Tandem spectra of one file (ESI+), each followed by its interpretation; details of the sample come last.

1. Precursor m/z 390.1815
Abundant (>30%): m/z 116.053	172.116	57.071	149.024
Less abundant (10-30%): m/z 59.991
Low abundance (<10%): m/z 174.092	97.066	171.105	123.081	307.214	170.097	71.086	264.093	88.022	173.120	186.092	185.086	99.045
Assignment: Fragments with one fitting formula: 123.081 C8H11O+, 97.066 C6H9O+, 57.071 C4H9+. Retention time: 1001 s.

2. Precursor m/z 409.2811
Abundant (>30%): m/z 292.202 [C16H26N3O2+]
Less abundant (10-30%): m/z 174.092	293.206	252.088
Low abundance (<10%): m/z 171.105	186.092 [C12H12NO+]	251.085	170.097	123.081	234.059	237.061	158.060	95.086	202.086	175.095	130.065	109.102	57.071
Assignment: Ion formula probably C21H37N4O4+. This ion alone may not settle the call. Estimated probability 0.86. Retention time: 1001 s.

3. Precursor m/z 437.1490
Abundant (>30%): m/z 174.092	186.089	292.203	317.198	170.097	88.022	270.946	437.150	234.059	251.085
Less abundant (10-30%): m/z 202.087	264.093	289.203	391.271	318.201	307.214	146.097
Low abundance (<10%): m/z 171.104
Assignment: Fragments with one fitting formula: 146.097 C10H12N+. Retention time: 1004 s.

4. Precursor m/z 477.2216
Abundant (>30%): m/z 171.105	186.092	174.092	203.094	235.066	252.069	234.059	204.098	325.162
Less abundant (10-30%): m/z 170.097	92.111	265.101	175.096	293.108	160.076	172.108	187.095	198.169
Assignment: Unassigned. Retention time: 1001 s.

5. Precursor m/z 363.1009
Abundant (>30%): m/z 363.101 [C17H19N2O5S+ precursor]	348.078 [C16H16N2O5S+•]	284.116 [C16H16N2O3+•]
Less abundant (10-30%): m/z 170.097	171.104	157.089 [C11H11N+•]	172.076 [C11H10NO+]
Low abundance (<10%): m/z 349.081	299.138	298.132 [C17H18N2O3+•]	174.092	186.091 [C12H12NO+]	285.118	172.108	234.060 [C12H12NO2S+]	202.086	252.068
Assignment: Ion C17H19N2O5S+, likely [M+H]+ of C17H18N2O5S; structure open. Estimated probability 0.72. Retention time: 1001 s.
Structure candidates, most likely first: CN(C)c1cccc2c(S(=O)(=O)N3C(=O)CCC3C(=O)O)cccc12 as [M+H]+ (in silico) 0.06 | CN(C)c1cccc2c(S(=O)(=O)NC(CCC(=O)O)C(=O)O)cccc12 as [M+H-H2O]+ 0.05 | not listed 0.89

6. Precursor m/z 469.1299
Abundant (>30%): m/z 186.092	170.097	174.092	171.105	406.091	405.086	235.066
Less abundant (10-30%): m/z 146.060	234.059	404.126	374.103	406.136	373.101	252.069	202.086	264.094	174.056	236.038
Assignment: No confident match or formula. Retention time: 1003 s.

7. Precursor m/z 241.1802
Abundant (>30%): m/z 111.056	113.060 [C6H9O2+]	92.111	77.092	127.112 [C8H15O+]	109.102 [C8H13+]	61.084	203.094
Less abundant (10-30%): m/z 121.102 [C9H13+]	123.081 [C8H11O+]	88.022	195.164	171.104	205.160 [C14H21O+ (2 H2O lost)]	107.086 [C8H11+]	57.071 [C4H9+]	123.117 [C9H15+]	95.086 [C7H11+]
Assignment: Ion formula probably C14H25O3+. Estimated probability 0.81. Retention time: 1005 s.
Structure candidates for C14H24O3 [M+H]+, most likely first: CCC(O)C(C)C1=C(C)C(=O)C(C)C(CC)O1 0.12 | not listed 0.88

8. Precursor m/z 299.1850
Abundant (>30%): m/z 123.081 [C8H11O+]	171.105	88.022	109.102 [C8H13+]	121.102 [C9H13+]	95.086 [C7H11+]	113.060 [C6H9O2+]
Less abundant (10-30%): m/z 97.066 [C6H9O+]	143.163	101.060 [C5H9O2+]	151.966	111.045 [C6H7O2+]	57.071 [C4H9+]	107.086 [C8H11+]	223.133 [C13H19O3+ (C3H8O2 lost)]	111.081 [C7H11O+]	137.096 [C9H13O+]	99.045 [C5H7O2+]
Assignment: Ion formula probably C16H27O5+. This ion alone may not settle the call. Estimated probability 0.82. Retention time: 1005 s.

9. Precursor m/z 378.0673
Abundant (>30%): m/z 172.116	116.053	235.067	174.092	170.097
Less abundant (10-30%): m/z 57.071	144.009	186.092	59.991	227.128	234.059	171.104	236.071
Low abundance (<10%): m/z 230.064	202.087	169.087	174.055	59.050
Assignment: Fragments with one fitting formula: 59.050 C3H7O+, 57.071 C4H9+. Retention time: 1004 s.

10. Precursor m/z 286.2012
Abundant (>30%): m/z 88.022	119.994	142.159	101.060 [C5H9O2+]	97.066 [C6H9O+]	123.081 [C8H11O+]	99.045 [C5H7O2+]	211.133 [C12H19O3+ (C3H9NO lost)]	57.071 [C4H9+]	107.086 [C8H11+]	113.060 [C6H9O2+]	95.086 [C7H11+]	109.102 [C8H13+]
Less abundant (10-30%): m/z 125.097 [C8H13O+]	99.081 [C6H11O+]	127.076 [C7H11O2+]	69.071 [C5H9+]	233.154 [C15H21O2+ (2 H2O + NH3 lost)]
Assignment: The ion is C15H28NO4+. Estimated probability 0.96. Retention time: 1005 s.

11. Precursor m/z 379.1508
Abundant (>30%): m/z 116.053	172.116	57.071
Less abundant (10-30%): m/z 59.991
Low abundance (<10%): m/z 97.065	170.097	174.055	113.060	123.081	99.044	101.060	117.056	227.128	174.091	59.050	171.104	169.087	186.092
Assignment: Fragments with one fitting formula: 97.065 C6H9O+, 57.071 C4H9+. Candidate ion formulas, none certain: C19H27N2O2S2+, score 0.16. Retention time: 1001 s.

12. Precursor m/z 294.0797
Abundant (>30%): m/z 294.080 [C14H16NO4S+ precursor]	85.066 [C5H9O+]
Less abundant (10-30%): m/z 208.991 [C9H5O4S+ (C5H11N lost)]	210.088	123.081 [C8H11O+]
Low abundance (<10%): m/z 252.015	251.062 [C12H13NO3S+•]	186.092 [C12H12NO+]	127.051	88.022 [C3H6NS+]	121.102 [C9H13+]	97.065 [C6H9O+]	157.050 [C7H9O4+]	172.076 [C11H10NO+]	236.038 [C11H10NO3S+ (C3H6O lost)]	99.045 [C5H7O2+]	109.102 [C8H13+]	205.157
Assignment: Ion formula probably C14H16NO4S+. Estimated probability 0.54. Retention time: 1005 s.

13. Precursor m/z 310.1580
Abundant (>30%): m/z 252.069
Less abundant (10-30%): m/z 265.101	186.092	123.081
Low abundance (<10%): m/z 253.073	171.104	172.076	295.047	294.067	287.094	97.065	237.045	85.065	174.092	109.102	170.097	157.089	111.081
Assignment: Mass differences fit C2H7N to 265.101. Fragments with one fitting formula: 123.081 C8H11O+, 97.065 C6H9O+, 85.065 C5H9O+. Retention time: 1002 s.

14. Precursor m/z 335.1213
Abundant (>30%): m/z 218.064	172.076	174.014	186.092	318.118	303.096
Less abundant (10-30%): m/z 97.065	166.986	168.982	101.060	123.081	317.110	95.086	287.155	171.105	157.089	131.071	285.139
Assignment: Mass differences fit CH4O to 303.096. Fragments with one fitting formula: 123.081 C8H11O+, 101.060 C5H9O2+, 97.065 C6H9O+, 95.086 C7H11+. Retention time: 1002 s.

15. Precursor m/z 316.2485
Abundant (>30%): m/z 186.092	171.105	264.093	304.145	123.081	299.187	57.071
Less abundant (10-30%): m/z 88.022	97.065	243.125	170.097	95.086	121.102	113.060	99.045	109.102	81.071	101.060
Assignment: Ion formula probably C17H34NO4+. Retention time: 1004 s.

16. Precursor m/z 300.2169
Abundant (>30%): m/z 240.233	123.081 [C8H11O+]
Less abundant (10-30%): m/z 88.022	151.966	121.102 [C9H13+]	109.102 [C8H13+]	97.066 [C6H9O+]	95.086 [C7H11+]	113.060 [C6H9O2+]	137.097 [C9H13O+]	101.060 [C5H9O2+]
Low abundance (<10%): m/z 167.107 [C10H15O2+]	123.117 [C9H15+]	111.081 [C7H11O+]	223.133 [C13H19O3+ (C3H11NO lost)]	81.071 [C6H9+]	69.071 [C5H9+]	111.045 [C6H7O2+]
Assignment: Ion formula probably C16H30NO4+. Estimated probability 0.75. Retention time: 1005 s.

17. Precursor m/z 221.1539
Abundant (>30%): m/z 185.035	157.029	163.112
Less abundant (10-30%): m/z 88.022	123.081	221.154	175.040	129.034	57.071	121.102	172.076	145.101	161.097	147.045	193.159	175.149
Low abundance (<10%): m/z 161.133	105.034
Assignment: Ion formula probably C14H21O2+. The call may need more than this one scan. Retention time: 1005 s.

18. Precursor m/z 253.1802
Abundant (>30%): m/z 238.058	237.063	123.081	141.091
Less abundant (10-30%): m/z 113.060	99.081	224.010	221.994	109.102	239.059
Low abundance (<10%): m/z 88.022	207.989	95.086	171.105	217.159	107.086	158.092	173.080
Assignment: Ion C15H25O3+, likely [M+H]+ of C15H24O3; structure open. Retention time: 1003 s.

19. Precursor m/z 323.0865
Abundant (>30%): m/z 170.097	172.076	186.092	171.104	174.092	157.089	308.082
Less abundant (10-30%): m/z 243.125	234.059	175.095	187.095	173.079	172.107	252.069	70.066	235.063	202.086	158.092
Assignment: Fragments with one fitting formula: 70.066 C4H8N+. Retention time: 1004 s.

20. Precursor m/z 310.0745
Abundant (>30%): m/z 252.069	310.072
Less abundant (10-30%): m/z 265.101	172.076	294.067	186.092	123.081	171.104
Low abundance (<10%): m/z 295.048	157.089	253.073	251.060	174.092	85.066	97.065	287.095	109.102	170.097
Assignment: Fragments with one fitting formula: 123.081 C8H11O+, 109.102 C8H13+, 97.065 C6H9O+, 85.066 C5H9O+. Candidate ion formulas, none certain: C14H16NO5S+, score 0.39. Retention time: 1000 s.

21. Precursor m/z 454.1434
Abundant (>30%): m/z 170.097	175.087 [C10H11N2O+]	174.092	146.060 [C9H8NO+]	171.105	186.092 [C12H12NO+]	203.081
Less abundant (10-30%): m/z 158.060 [C10H8NO+]	234.059	235.066	390.113 [C18H20N3O5S+ (C5H4 lost)]	157.077 [C10H9N2+]	130.065 [C9H8N+]	236.074	202.087 [C12H12NO2+]	389.114 [C22H17N2O5+ (CH7NS lost)]	405.092 [C22H17N2O4S+ (CH7NO lost)]	252.069
Assignment: Ion C23H24N3O5S+, likely [M+H]+ of C23H23N3O5S; structure open. Estimated probability 0.87. Retention time: 1003 s.
Structure candidates for C23H23N3O5S [M+H]+, most likely first: CN(C)c1cccc2c(S(=O)(=O)NC(Cc3c[nH]c4ccc(O)cc34)C(=O)O)cccc12 (in silico) 0.11 | not listed 0.89

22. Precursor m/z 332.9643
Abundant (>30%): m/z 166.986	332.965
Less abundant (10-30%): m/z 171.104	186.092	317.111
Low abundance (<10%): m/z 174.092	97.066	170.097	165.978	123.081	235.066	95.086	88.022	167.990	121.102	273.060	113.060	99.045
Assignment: The ion at 166.986 would be the monomer if this is a proton-bound dimer. Fragments with one fitting formula: 123.081 C8H11O+, 97.066 C6H9O+. Retention time: 1004 s.

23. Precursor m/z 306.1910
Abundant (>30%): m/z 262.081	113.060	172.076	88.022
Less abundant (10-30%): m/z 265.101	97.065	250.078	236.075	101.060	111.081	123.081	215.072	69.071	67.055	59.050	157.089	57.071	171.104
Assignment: Fragments with one fitting formula: 123.081 C8H11O+, 113.060 C6H9O2+, 111.081 C7H11O+, 101.060 C5H9O2+, 97.065 C6H9O+, 69.071 C5H9+, 67.055 C5H7+, 59.050 C3H7O+, 57.071 C4H9+. Retention time: 1004 s.

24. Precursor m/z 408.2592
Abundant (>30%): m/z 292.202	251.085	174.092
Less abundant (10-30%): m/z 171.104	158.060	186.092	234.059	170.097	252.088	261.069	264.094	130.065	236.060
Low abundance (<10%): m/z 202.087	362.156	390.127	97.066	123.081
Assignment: Fragments with one fitting formula: 130.065 C9H8N+, 97.066 C6H9O+. Retention time: 1002 s.

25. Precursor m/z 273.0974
Abundant (>30%): m/z 99.045 [C5H7O2+]	159.105	88.022	60.045	264.093	273.099 [C12H17O7+ precursor]	97.065 [C6H9O+]
Less abundant (10-30%): m/z 171.104	123.081 [C8H11O+]	109.102 [C8H13+]	186.092	121.102 [C9H13+]	95.086 [C7H11+]	157.086 [C8H13O3+]	150.136	69.071 [C5H9+]	99.081 [C6H11O+]	115.076 [C6H11O2+]
Assignment: Ion formula probably C12H17O7+. Estimated probability 0.57. Retention time: 1002 s.

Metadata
Source given for the study: environmental samples
Material: fracking fluid
Method: amino acid targeted analysis
Data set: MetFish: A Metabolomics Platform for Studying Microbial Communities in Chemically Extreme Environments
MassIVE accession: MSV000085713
